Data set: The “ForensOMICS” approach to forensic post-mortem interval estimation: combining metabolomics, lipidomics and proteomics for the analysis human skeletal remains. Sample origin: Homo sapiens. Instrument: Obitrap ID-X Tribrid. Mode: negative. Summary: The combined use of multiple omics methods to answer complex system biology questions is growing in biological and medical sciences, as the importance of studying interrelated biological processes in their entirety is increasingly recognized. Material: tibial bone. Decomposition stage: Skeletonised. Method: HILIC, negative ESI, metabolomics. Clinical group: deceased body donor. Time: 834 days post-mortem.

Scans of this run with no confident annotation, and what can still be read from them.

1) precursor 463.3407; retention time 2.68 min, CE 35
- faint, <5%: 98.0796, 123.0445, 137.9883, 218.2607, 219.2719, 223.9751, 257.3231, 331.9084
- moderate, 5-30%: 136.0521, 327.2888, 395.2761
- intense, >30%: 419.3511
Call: Precursor loses CO2 to 419.3511. Tentative composition C28H47O5-. A better scan would help confirm this. The spectrum may be mixed.
Chance of each structure for C28H48O5 [M-H]-: 5-Thca, CC(C)CCCC(C)C1CCC2C3C(O)CC4(C(=O)O)CC(O)CCC4(C)C3CC(O)C12C (0.07); CC(CCC(C)C1CCC2C3C(O)CC4CC(O)CCC4(C)C3CC(O)C12C)C(C)C(=O)O (0.04); other (0.89)

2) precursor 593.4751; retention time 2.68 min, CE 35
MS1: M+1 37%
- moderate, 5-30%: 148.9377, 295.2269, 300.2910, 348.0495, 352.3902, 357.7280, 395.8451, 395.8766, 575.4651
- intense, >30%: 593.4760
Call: Precursor loses H2O to 575.4651. Tentative composition C36H65O6-. A better scan would help confirm this.

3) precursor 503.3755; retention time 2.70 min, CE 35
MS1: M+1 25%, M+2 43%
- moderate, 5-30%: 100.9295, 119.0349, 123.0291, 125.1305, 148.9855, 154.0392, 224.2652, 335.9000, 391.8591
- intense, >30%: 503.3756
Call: Tentative composition C31H51O5-. A better scan would help confirm this.

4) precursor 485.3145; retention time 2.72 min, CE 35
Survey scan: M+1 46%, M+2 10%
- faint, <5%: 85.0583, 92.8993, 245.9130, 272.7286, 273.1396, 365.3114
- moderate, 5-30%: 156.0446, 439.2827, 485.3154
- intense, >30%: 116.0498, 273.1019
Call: Tentative formulas, best first: C32H41N2O2-, score 0.19. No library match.

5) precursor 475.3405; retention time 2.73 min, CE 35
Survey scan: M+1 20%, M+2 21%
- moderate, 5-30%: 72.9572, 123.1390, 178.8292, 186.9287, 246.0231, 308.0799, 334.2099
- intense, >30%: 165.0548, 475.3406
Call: Tentative composition C29H47O5-. A better scan would help confirm this.

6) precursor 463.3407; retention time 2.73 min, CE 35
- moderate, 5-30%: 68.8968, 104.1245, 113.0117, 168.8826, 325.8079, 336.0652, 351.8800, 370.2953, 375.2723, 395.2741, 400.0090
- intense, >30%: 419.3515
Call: Precursor loses CO2 to 419.3515. Tentative composition C28H47O5-. A better scan would help confirm this. Some main peaks are unassigned, so the spectrum may be mixed. The spectrum may be mixed.

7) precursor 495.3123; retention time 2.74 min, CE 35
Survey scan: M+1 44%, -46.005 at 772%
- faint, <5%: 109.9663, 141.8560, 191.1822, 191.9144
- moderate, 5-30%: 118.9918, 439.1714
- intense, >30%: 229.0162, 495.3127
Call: Composition C28H47O5S-; not identified further. Class: Prenol lipids. A better scan would help confirm this.

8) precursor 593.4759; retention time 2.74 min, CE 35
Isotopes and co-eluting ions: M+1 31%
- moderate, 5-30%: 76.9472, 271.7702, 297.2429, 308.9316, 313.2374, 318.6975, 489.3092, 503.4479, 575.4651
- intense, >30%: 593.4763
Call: Precursor loses H2O to 575.4651. Tentative composition C36H65O6-.
Chance of each structure for C36H66O6 [M-H]-: O=C(O)CCCCCCCC=CCCCCCCCCOC(=O)CCCCCCCC1OC1CCCCCCCCO (0.09); other (0.91)

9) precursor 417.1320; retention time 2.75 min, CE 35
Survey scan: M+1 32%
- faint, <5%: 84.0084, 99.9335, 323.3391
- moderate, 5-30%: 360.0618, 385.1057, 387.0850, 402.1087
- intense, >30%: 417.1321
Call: Precursor loses CH4O to 385.1057. Tentative composition C25H21O6-.
Chance of each structure for C25H22O6 [M-H]-: CC1(C)C=Cc2c(cc3oc4c(c(=O)c3c2O)CC2c3c-4ccc(O)c3OC2(C)C)O1 (in silico) (0.10); other (0.90)

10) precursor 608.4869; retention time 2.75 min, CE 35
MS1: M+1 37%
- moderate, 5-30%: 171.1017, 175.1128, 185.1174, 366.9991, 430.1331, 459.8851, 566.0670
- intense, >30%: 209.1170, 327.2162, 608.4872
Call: Tentative formulas, best first: C36H66NO6-, score 0.69. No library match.

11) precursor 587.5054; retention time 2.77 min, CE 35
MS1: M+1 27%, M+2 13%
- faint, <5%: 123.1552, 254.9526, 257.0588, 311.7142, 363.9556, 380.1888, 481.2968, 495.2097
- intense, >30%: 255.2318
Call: Tentative composition C38H67O4-. A better scan would help confirm this.
Chance of each structure for C38H68O4 [M-H]-: 9-hexadecanoyloxydocosa-10,13,16-trienoic acid, CCCCCC=CCC=CCC=CC(CCCCCCCC(=O)O)OC(=O)CCCCCCCCCCCCCCC (0.18); other (0.82)

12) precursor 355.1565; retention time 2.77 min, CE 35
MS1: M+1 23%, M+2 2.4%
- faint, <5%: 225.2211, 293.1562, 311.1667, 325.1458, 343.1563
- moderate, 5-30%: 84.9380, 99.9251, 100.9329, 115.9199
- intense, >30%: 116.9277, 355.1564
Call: Probably not a sample metabolite as such: iron adduct ion, FeC17H31O4-.

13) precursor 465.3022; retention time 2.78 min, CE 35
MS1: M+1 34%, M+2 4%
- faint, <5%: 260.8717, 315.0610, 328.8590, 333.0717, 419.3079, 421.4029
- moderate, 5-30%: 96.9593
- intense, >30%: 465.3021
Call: Tentatively cholesterol sulfate, CC(C)CCCC(C)C1CCC2C3CC=C4CC(OS(=O)(=O)O)CCC4(C)C3CCC12C or a related isomer (C27H46O4S, [M-H]-). Class: Steroids and steroid derivatives.
Chance of each structure for C27H46O4S [M-H]-: cholesterol sulfate, CC(C)CCCC(C)C1CCC2C3CC=C4CC(OS(=O)(=O)O)CCC4(C)C3CCC12C (0.47); CC(CCC(C)(C)C)C1CCC2C3CC=C4CC(OS(=O)(=O)O)CCC4(C)C3CCC12C (0.06); CC(C)CCCC(C)C1CC2C3CC=C4CC(OS(=O)(=O)O)CCC4(C)C3CCC2(C)C1 (0.04); other (0.43)

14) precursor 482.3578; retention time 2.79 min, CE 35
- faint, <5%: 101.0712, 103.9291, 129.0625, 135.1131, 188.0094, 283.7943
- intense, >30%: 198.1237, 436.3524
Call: Precursor loses CH2O2 to 436.3524. Tentative composition C26H48N3O5-. The spectrum may be mixed.

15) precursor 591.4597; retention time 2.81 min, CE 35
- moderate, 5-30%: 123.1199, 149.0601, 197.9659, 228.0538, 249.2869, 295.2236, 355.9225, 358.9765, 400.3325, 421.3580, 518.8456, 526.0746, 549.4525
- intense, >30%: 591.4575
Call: Composition C36H63O6-; not identified further. A better scan would help confirm this. The spectrum may be mixed.
